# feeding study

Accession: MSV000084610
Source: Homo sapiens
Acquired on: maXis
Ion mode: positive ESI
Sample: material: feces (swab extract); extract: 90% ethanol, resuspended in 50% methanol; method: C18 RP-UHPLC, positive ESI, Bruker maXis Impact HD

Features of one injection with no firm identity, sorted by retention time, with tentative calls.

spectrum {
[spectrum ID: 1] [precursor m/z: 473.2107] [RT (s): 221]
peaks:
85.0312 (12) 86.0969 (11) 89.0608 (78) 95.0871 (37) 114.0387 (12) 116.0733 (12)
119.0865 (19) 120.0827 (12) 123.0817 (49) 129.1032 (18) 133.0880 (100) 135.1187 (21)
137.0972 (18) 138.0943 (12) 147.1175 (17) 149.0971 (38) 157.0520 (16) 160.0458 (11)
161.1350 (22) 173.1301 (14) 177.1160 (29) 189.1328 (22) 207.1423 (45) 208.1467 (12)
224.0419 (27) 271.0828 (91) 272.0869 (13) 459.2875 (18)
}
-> Low-mass fragments fit 149.0971 C10H13O+, 147.1175 C11H15+, 137.0972 C9H13O+, 129.1032 C6H13N2O+, 119.0865 C9H11+, 89.0608 C4H9O2+, 86.0969 C5H12N+. Possible markers: 89.0608 (polyethylene glycol unit).

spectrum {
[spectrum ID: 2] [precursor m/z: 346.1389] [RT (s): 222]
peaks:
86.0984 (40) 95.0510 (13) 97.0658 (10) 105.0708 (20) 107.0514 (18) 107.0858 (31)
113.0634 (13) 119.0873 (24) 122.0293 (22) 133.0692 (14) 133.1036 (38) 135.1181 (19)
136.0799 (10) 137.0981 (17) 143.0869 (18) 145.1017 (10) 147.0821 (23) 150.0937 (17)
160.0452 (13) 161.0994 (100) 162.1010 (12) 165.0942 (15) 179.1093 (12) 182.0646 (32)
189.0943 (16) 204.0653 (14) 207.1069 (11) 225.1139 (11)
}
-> Low-mass fragments fit 145.1017 C11H13+, 143.0869 C11H11+, 135.1181 C10H15+, 107.0858 C8H11+, 105.0708 C8H9+, 97.0658 C6H9O+.

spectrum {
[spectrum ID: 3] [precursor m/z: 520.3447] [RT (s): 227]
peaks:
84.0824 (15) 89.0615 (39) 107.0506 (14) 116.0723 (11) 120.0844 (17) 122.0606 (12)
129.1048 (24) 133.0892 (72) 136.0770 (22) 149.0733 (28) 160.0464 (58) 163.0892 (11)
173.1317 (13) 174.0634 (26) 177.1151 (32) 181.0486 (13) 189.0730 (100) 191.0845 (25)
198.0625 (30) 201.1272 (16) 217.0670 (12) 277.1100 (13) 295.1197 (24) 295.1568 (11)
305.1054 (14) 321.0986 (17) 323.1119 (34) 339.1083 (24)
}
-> Low-mass fragments fit 136.0770 C8H10NO+. Possible markers: 136.0770 (tyrosine immonium).

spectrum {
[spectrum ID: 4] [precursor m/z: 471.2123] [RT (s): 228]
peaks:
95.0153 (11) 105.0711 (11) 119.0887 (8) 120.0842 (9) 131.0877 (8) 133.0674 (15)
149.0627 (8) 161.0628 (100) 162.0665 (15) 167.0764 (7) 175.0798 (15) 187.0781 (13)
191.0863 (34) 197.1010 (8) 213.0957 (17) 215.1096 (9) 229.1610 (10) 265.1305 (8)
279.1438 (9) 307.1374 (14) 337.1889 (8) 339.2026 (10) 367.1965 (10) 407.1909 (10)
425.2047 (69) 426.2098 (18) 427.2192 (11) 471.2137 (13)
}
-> Neutral losses: CO2 to 427.2192, CH2O2 to 425.2047. Low-mass fragments fit 105.0711 C8H9+. Candidate ion formulas, none certain: C29H31N2O2S+ 0.15.

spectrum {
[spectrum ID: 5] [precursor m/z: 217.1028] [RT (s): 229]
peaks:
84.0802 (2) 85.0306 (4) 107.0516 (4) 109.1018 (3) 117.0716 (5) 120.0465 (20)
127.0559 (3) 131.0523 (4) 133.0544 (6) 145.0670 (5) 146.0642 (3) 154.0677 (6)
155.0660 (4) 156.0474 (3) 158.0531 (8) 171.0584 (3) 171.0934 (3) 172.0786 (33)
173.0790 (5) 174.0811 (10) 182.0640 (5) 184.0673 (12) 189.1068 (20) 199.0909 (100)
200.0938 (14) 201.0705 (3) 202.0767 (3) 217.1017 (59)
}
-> Neutral losses: H2O to 199.0909, CO to 189.1068. Candidate ion formulas, none certain: C9H17N2O2S+ 0.60. The first would be C9H16N2O2S as [M+H]+. If C9H17N2O2S+: main product ions: 199.0909 C9H15N2OS+, 189.1068 C8H17N2OS+, 182.0640 C9H12NOS+, 172.0786 C8H14NOS+, 154.0677 C8H12NS+, 145.0670 C7H13OS+, 131.0523 C6H11OS+.

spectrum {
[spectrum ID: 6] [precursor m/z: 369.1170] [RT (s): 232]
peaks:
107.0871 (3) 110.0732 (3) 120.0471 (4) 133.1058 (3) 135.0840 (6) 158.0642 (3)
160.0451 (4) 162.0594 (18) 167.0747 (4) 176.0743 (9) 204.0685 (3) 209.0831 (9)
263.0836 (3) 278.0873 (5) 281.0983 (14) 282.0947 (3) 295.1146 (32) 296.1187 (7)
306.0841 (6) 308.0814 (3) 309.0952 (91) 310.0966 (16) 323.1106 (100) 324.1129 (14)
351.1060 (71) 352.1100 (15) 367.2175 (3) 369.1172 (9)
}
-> Neutral losses: H2O to 351.1060, CH2O2 to 323.1106, C2H4O2 to 309.0952. Candidate ion formulas, none certain: C19H15F2N4O2+ 0.65. The first would be C19H14F2N4O2 as [M+H]+. If C19H15F2N4O2+: fragments: 351.1060 C19H13F2N4O+, 323.1106 C18H13F2N4+, 309.0952 C17H11F2N4+, 306.0841 C18H10F2N3+.

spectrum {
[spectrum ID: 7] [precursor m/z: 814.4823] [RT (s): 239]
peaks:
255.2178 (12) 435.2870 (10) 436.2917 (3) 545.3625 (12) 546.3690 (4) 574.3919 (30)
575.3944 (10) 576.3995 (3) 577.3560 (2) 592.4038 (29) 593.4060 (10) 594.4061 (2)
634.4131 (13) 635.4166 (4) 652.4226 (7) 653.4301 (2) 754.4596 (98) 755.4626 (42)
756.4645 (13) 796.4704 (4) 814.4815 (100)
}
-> Neutral losses: C2H4O2 to 754.4596, C6H12O6 to 634.4131.

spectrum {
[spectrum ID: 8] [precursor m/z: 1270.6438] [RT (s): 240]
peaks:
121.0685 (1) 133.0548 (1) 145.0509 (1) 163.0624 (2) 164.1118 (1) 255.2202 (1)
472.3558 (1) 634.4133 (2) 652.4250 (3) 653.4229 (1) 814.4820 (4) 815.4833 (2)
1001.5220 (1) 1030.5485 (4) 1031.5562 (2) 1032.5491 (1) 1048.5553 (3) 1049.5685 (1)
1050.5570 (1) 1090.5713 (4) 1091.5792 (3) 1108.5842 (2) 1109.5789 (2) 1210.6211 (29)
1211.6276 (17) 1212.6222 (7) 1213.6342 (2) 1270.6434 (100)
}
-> Neutral losses: C2H4O2 to 1210.6211, C6H12O6 to 1090.5713.

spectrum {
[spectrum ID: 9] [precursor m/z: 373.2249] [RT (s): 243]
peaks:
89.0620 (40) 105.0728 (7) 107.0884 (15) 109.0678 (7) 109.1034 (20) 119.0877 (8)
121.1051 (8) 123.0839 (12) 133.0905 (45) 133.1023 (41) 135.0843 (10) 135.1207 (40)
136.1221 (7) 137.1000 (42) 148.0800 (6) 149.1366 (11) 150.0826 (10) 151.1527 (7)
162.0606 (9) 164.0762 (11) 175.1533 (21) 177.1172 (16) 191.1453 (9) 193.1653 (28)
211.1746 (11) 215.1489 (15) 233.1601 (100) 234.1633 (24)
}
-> Ion formula probably C19H33O7+. The call may need more than this one scan. Much of the strong signal is not assigned to this ion.

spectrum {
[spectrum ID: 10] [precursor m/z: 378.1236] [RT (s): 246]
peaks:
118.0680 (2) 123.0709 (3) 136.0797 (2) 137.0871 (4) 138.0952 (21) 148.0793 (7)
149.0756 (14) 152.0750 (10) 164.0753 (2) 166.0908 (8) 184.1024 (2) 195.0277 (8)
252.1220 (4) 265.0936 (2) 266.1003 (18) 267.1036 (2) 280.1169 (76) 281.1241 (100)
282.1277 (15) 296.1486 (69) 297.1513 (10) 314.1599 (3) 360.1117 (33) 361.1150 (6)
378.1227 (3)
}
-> Neutral losses: H2O to 360.1117.

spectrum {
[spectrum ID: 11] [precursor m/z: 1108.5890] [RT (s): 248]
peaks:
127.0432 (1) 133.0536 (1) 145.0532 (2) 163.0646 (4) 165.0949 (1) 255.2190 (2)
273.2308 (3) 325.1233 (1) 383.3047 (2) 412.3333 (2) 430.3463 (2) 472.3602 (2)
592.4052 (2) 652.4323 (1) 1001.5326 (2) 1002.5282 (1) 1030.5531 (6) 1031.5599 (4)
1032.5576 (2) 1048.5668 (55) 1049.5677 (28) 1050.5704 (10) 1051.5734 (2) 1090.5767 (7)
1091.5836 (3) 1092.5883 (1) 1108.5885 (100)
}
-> Neutral losses: H2O to 1090.5767, C2H4O2 to 1048.5668.

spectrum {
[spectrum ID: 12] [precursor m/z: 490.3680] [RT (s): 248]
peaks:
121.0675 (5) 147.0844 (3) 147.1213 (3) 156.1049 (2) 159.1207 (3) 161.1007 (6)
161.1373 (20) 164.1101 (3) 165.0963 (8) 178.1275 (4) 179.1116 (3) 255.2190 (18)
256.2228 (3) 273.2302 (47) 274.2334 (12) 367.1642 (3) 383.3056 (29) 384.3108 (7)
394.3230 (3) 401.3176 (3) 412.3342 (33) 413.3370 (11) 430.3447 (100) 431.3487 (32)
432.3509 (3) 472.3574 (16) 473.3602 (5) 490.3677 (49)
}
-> Neutral losses: H2O to 472.3574, C2H4O2 to 430.3447.

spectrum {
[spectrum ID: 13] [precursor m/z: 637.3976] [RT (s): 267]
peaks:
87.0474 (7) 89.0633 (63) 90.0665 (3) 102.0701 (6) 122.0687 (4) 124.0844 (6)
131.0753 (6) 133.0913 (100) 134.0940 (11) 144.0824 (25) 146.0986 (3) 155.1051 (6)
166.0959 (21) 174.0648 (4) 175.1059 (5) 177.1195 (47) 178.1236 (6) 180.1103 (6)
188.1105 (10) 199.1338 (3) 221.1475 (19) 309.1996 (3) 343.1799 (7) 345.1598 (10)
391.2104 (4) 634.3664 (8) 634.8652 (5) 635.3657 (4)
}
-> Ion formula probably C33H58NaO10+. The call may need more than this one scan. Much of the strong signal is not assigned to this ion.

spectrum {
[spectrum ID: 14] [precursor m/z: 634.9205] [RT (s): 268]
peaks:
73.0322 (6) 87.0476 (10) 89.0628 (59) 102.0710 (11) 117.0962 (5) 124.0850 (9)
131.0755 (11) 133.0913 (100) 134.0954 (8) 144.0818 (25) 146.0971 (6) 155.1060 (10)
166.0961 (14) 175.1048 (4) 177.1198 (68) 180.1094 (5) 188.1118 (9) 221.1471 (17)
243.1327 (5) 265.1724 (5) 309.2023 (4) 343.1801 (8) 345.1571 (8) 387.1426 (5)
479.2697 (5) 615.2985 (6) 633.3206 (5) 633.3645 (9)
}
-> Low-mass fragments fit 146.0971 C10H12N+, 144.0818 C10H10N+.

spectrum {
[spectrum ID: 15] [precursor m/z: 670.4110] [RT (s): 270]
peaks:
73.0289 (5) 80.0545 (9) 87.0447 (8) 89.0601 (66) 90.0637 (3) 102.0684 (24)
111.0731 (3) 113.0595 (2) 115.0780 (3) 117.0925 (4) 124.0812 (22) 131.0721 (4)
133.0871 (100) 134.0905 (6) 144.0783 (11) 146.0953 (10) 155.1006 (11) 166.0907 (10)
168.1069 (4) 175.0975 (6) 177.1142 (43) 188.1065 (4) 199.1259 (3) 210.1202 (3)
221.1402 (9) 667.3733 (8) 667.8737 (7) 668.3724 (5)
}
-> Low-mass fragments fit 89.0601 C4H9O2+, 87.0447 C4H7O2+, 73.0289 C3H5O2+. Possible markers: 89.0601 (polyethylene glycol unit).
